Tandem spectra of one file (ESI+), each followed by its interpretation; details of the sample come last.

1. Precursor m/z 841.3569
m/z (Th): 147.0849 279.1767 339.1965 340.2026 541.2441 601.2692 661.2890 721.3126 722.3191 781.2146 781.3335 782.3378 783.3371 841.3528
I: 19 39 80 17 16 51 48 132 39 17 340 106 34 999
Losses from the precursor: C2H4O2 to 781.3335, C6H12O6 to 661.2890. Formula: undetermined. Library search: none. Elutes at 5.7 min.

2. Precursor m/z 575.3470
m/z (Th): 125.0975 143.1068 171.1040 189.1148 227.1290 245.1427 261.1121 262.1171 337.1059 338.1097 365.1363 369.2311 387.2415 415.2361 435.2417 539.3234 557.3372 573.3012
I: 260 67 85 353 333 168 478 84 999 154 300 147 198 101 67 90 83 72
Tentative composition C29H51O11+. This scan alone may not settle the call. Some main peaks are unassigned, so the spectrum may be mixed. Elutes at 5.7 min.

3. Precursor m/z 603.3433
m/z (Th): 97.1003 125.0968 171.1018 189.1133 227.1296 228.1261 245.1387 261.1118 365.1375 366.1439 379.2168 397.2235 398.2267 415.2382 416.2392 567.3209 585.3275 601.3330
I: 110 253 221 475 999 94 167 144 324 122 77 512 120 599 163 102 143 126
Tentative composition C30H51O12+. Elutes at 5.8 min.
Peaks: m/z 585.3275 C30H49O11+; m/z 567.3209 C30H47O10+; m/z 415.2382 C21H35O8+; m/z 397.2235 C21H33O7+; m/z 261.1118 C15H17O4+; m/z 245.1387 C12H21O5+; m/z 227.1296 C12H19O4+; m/z 189.1133 C9H17O4+; m/z 171.1018 C9H15O3+; m/z 125.0968 C8H13O+; m/z 97.1003 C7H13+

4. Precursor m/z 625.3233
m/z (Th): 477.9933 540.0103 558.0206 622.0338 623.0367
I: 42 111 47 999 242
Tentative composition C30H50NaO12+. This scan alone may not settle the call. Some main peaks are unassigned, so the spectrum may be mixed. Elutes at 5.8 min.

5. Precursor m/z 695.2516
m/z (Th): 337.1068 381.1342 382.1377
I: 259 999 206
Candidate ion formulas, none certain: C28H43N2O18+ 0.10. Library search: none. Elutes at 5.9 min.

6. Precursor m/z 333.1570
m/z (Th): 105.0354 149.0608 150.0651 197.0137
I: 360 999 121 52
Candidate ion formulas, none certain: C16H21N4O4+ 0.26. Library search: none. Elutes at 5.9 min.

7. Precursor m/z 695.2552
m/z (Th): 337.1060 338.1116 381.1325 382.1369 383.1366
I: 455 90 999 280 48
Candidate ion formulas, none certain: C33H43O16+ 0.51; C31H44NaO16+ 0.08. If right, neutral C33H42O16, [M+H]+. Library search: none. Elutes at 5.9 min.

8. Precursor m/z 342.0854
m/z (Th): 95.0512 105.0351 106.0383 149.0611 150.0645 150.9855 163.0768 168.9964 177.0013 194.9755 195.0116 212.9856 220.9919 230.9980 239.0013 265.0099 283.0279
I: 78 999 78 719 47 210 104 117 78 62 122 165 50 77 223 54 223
Low-mass fragments fit 95.0512 C6H7O+. Formula: undetermined. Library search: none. Elutes at 6.0 min.

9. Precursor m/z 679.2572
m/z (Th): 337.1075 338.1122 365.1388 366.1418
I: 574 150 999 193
Tentative composition C38H40NaO10+. Another ion of the same compound would help confirm this. Elutes at 6.2 min.

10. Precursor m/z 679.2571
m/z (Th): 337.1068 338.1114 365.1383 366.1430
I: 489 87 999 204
Tentative composition C38H40NaO10+. Another ion of the same compound would help confirm this. Elutes at 6.2 min.

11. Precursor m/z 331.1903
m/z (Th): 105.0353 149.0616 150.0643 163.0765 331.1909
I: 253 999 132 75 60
[M+Na]+ of C18H28O4; best candidate, uncertain: 2-(2-heptoxyethoxy)ethyl benzoate, CCCCCCCOCCOCCOC(=O)c1ccccc1. Elutes at 6.4 min.
Peaks: m/z 331.1909 precursor; m/z 163.0765 C10H11O2+; m/z 149.0616 C9H9O2+; m/z 105.0353 C7H5O+
Structure candidates for C18H28O4 [M+Na]+, most likely first: 2-(2-heptoxyethoxy)ethyl benzoate, CCCCCCCOCCOCCOC(=O)c1ccccc1 0.58; not listed 0.42

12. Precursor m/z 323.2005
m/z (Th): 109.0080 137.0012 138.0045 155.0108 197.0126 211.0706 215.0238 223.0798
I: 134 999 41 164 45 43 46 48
Tentative composition C15H32O5P+. This scan alone may not settle the call. Elutes at 6.4 min.
Peaks: m/z 155.0108 C3H8O5P+; m/z 137.0012 C3H6O4P+
Structure candidates for C15H31O5P [M+H]+, most likely first: butyl 3-dibutoxyphosphorylpropanoate, CCCCOC(=O)CCP(=O)(OCCCC)OCCCC 0.22; butyl 2-dibutoxyphosphorylpropanoate, CCCCOC(=O)C(C)P(=O)(OCCCC)OCCCC 0.04; not listed 0.74

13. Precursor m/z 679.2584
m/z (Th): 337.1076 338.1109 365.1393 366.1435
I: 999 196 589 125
Tentative composition C38H40NaO10+. Another ion of the same compound would help confirm this. Elutes at 6.6 min.

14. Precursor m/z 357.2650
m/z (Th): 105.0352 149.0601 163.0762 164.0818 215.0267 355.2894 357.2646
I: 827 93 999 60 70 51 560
Candidate ion formulas, none certain: C20H37O5+ 0.57; C21H33N4O+ 0.15. If right, neutral C20H36O5, [M+H]+. If C20H37O5+: main product ions: 163.0762 C10H11O2+, 149.0601 C9H9O2+, 105.0352 C7H5O+. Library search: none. Elutes at 6.6 min.

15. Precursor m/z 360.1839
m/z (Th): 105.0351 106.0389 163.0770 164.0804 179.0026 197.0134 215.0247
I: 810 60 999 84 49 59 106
[M+NH4]+ of C20H22O5; best candidate, uncertain: Di(propylene glycol) dibenzoate, CC(COCC(C)OC(=O)c1ccccc1)OC(=O)c1ccccc1. Likely class: Benzene and substituted derivatives. Elutes at 6.7 min.
Peaks: m/z 163.0770 C10H11O2+; m/z 105.0351 C7H5O+
Structure candidates for C20H22O5 [M+NH4]+, most likely first: Di(propylene glycol) dibenzoate, CC(COCC(C)OC(=O)c1ccccc1)OC(=O)c1ccccc1 0.62; 2-(2-benzoyloxypropoxy)propyl benzoate, CC(COC(=O)c1ccccc1)OCC(C)OC(=O)c1ccccc1 0.14; 2-(1-benzoyloxypropan-2-yloxy)propyl benzoate, CC(COC(=O)c1ccccc1)OC(C)COC(=O)c1ccccc1 0.06; 3-(3-benzoyloxypropoxy)propyl benzoate, O=C(OCCCOCCCOC(=O)c1ccccc1)c1ccccc1 0.04; not listed 0.14

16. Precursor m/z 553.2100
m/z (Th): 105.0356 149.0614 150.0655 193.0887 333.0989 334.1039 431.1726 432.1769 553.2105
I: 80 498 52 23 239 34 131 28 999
Likely formula C28H34O10 ([M+Na]+, ion C28H34NaO10+). Elutes at 6.8 min.
Peaks: m/z 553.2105 precursor; m/z 149.0614 C9H9O2+; m/z 105.0356 C7H5O+
Structure candidates for C28H34O10 [M+Na]+, most likely first: bis[2-(2-benzoyloxyethoxy)ethyl] hexanedioate, O=C(CCCCC(=O)OCCOCCOC(=O)c1ccccc1)OCCOCCOC(=O)c1ccccc1 0.30; not listed 0.70

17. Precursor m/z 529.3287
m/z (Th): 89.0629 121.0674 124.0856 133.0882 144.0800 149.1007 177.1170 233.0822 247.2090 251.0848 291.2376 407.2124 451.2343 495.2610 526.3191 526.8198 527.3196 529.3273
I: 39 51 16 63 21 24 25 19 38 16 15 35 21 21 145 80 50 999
Tentative composition C26H51NaO7P+. Another ion of the same compound would help confirm this. Elutes at 7.0 min.

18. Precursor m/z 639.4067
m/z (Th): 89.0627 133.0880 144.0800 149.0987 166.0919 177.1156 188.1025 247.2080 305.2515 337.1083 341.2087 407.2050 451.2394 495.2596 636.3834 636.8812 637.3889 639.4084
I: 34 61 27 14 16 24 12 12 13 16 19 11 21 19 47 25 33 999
Likely Nonoxynol-9, CCCCCCCCCc1ccc(OCCOCCOCCOCCOCCOCCOCCOCCOCCO)cc1 (C33H60O10, [M+Na]+). Elutes at 7.1 min.

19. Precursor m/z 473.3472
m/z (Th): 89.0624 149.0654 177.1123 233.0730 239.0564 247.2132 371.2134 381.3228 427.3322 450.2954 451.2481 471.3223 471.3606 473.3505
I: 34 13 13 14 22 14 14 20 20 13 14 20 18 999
Tentative composition C26H49O7+. This scan alone may not settle the call. Elutes at 7.1 min.

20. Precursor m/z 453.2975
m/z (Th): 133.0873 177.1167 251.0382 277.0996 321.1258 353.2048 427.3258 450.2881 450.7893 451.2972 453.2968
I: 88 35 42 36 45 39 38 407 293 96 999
Tentative composition C27H42NaO4+. Another ion of the same compound would help confirm this. Elutes at 7.2 min.

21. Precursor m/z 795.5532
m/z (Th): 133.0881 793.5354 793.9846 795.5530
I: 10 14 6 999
Tentative composition C39H80NaO14+. Another ion of the same compound would help confirm this. Elutes at 7.2 min.

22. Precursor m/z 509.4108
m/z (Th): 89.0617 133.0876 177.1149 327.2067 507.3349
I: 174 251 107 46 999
Tentative composition C27H57O8+. This scan alone may not settle the call. Some main peaks are unassigned, so the spectrum may be mixed. Elutes at 7.3 min.

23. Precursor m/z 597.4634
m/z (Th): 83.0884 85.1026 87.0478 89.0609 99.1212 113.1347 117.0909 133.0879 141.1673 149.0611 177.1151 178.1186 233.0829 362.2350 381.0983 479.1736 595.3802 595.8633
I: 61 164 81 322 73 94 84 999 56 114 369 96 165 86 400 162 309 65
Likely formula C31H64O10 ([M+H]+, ion C31H65O10+). Likely class: Organooxygen compounds. This scan alone may not settle the call. Elutes at 7.3 min.
Peaks: m/z 149.0611 C9H9O2+; m/z 133.0879 C6H13O3+; m/z 117.0909 C6H13O2+; m/z 89.0609 C4H9O2+; m/z 85.1026 C6H13+
Structure candidates for C31H64O10 [M+H]+, most likely first: CCCCCCCCCCCCCOCCOCCOCCOCCOCCOCCOCCOCCOCCO 0.21; CC(C)CCCCCCCCCCOCCOCCOCCOCCOCCOCCOCCOCCOCCO 0.03; CCCCCCCCCCC(C)COCCOCCOCCOCCOCCOCCOCCOCCOCCO 0.03; not listed 0.73

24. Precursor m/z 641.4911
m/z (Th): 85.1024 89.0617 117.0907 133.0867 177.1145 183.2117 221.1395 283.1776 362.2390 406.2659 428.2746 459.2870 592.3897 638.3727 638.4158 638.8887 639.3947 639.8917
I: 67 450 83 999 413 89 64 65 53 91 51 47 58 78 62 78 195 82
Likely formula C33H68O11 ([M+H]+, ion C33H69O11+). This scan alone may not settle the call. Elutes at 7.3 min.
Peaks: m/z 283.1776 C12H27O7+; m/z 221.1395 C10H21O5+; m/z 183.2117 C13H27+; m/z 177.1145 C8H17O4+; m/z 133.0867 C6H13O3+; m/z 117.0907 C6H13O2+; m/z 89.0617 C4H9O2+; m/z 85.1024 C6H13+
Structure candidates for C33H68O11 [M+H]+, most likely first: C13-Alcohol-10-ethoxylate, CCCCCCCCCCCCCOCCOCCOCCOCCOCCOCCOCCOCCOCCOCCO 0.24; not listed 0.76

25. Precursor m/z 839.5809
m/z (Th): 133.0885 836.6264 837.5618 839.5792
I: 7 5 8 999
Tentative composition C41H84NaO15+. This scan alone may not settle the call. Elutes at 7.3 min.

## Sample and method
Source: Homo sapiens
MS platform: maXis
Preparation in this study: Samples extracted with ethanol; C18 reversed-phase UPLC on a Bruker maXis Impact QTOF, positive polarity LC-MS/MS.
Clinical group: healthy late preterm infant
Method: C18 RP-UPLC maXis Impact positive mode
Material: skin swab
Repository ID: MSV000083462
